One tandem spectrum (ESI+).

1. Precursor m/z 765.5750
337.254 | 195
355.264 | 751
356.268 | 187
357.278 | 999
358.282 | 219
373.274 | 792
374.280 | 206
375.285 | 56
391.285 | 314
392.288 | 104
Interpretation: Best ion formula, uncertain: C48H77O7+. This scan alone may not settle the call. Elutes at 5.6 min.
Assigned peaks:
m/z 355.264 C24H35O2+
m/z 357.278 C24H37O2+
m/z 373.274 C24H37O3+
m/z 391.285 C24H39O4+
Possible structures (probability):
CC(CCC(=O)OC1CCC2(C)C(C1)CC(O)C1C2CCC2(C)C(C(C)CCC(=O)O)CCC12)C1CCC2C3C(=O)CC4CC(O)CCC4(C)C3CCC12C as [M+H]+: 0.17
CC(CCC(=O)O)C1CCC2C3C(O)CC4CC(OC(=O)CCC(C)C5CCC6C7C(O)CC8CC(O)CCC8(C)C7CC(O)C56C)CCC4(C)C3CCC12C as [M+H-H2O]+: 0.06
CC(CCC(=O)OC1CCC2(C)C(CCC3C2CC(O)C2(C)C(C(C)CCC(=O)O)CCC32)C1)C1CCC2C3CCC4CC(O)CCC4(C)C3CC(=O)C12C as [M+H]+: 0.03
something else: 0.74

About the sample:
Source: Homo sapiens
Acquired on: maXis
Preparation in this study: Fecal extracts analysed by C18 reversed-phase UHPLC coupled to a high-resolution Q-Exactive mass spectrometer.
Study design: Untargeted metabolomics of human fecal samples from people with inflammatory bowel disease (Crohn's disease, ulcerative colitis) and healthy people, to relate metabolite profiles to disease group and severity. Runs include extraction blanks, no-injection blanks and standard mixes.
Clinical group: Crohn's disease
Material: feces
Dataset: IBD Severity Part 2 Human Samples
